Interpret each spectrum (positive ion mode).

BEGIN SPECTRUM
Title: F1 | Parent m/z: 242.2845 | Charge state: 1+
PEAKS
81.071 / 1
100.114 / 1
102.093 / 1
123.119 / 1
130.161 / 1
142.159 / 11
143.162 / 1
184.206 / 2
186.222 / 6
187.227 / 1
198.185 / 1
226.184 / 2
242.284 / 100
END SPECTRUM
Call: [M]+ of C16H36N; best candidate, uncertain: Tetrabutylammonium, CCCC[N+](CCCC)(CCCC)CCCC. Class: Organonitrogen compounds. A better scan would help confirm this. (p = 0.54). tR 4.0 min.
Peaks:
- m/z 142.159 C9H20N+
- m/z 184.206 C12H26N+
- m/z 186.222 C12H28N+
- m/z 242.284 precursor
Candidates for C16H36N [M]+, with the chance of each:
- 0.54 Tetrabutylammonium, CCCC[N+](CCCC)(CCCC)CCCC
- 0.04 dibutyl-bis(2-methylpropyl)azanium, CCCC[N+](CCCC)(CC(C)C)CC(C)C
- 0.04 tributyl(2-methylpropyl)azanium, CCCC[N+](CCCC)(CCCC)CC(C)C
- 0.38 none of these

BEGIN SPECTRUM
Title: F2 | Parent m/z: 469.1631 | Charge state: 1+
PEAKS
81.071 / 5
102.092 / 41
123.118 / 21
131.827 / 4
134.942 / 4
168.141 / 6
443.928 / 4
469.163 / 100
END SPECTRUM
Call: Tentative composition C24H30KO7+. This ion alone may not settle the call. tR 4.0 min.

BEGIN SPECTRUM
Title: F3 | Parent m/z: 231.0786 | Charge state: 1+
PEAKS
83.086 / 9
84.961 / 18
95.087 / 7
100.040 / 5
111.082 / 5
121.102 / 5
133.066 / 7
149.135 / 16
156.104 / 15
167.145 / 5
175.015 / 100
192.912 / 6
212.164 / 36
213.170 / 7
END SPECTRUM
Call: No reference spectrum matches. No confident formula. Mass differences fit C4H8 to 175.015. Fragments with one fitting formula: 121.102 C9H13+, 95.087 C7H11+, 83.086 C6H11+. tR 4.0 min.

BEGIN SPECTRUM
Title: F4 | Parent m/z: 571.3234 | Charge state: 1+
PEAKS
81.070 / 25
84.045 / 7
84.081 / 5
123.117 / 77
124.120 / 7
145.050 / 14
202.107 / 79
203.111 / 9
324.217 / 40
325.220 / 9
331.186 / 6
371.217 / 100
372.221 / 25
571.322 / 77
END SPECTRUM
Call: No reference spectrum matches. No confident formula. Fragments with one fitting formula: 84.081 C5H10N+, 84.045 C4H6NO+, 81.070 C6H9+. tR 4.0 min.

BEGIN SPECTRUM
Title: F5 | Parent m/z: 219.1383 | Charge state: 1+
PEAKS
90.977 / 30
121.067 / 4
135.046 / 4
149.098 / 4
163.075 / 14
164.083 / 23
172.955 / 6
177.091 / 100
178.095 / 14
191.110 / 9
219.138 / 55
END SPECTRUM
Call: Likely formula C14H18O2 ([M+H]+, ion C14H19O2+). (p = 0.72). tR 4.0 min.
Peaks:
- m/z 163.075 C10H11O2+
- m/z 164.083 C10H12O2+•
- m/z 177.091 C11H13O2+
- m/z 219.138 precursor
Candidates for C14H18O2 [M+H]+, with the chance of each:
- 0.22 2,2,7,7-tetramethyl-3,6-dihydrofuro[3,2-g][1]benzofuran, CC1(C)Cc2ccc3c(c2O1)OC(C)(C)C3
- 0.16 2,2-dimethyl-7-(2-methylprop-2-enoxy)-3H-1-benzofuran, C=C(C)COc1cccc2c1OC(C)(C)C2
- 0.06 3,8-dimethyl-2,3,4,7,8,9-hexahydropyrano[2,3-g]chromene, CC1COc2cc3c(cc2C1)OCC(C)C3
- 0.56 none of these

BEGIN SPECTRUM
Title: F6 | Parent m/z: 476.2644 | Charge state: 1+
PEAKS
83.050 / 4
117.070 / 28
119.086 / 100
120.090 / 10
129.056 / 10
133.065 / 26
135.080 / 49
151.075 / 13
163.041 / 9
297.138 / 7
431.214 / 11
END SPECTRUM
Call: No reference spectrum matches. No confident formula. Fragments with one fitting formula: 119.086 C9H11+, 117.070 C9H9+. tR 4.0 min.

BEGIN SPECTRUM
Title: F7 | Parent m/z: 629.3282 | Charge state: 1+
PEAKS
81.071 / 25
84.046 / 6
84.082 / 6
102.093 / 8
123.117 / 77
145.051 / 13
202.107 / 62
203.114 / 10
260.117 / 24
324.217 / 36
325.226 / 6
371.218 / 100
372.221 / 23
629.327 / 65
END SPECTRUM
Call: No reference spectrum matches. No confident formula. Fragments with one fitting formula: 145.051 C7H5N4+. tR 4.0 min.

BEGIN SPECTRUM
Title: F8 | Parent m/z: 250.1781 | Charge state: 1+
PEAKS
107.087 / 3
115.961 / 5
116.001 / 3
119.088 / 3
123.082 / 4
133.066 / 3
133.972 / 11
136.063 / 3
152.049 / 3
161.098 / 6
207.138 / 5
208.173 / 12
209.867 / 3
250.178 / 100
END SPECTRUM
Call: The ion is C13H25NNaO2+. This ion alone may not settle the call. tR 4.1 min.

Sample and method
Listed for the study as a whole: Homo sapiens, environmental samples
Instrument: Orbitrap (Q-Exactive)
Preparation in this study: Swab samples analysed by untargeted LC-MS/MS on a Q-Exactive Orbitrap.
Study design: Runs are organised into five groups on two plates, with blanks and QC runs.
Sample: material: swab
Repository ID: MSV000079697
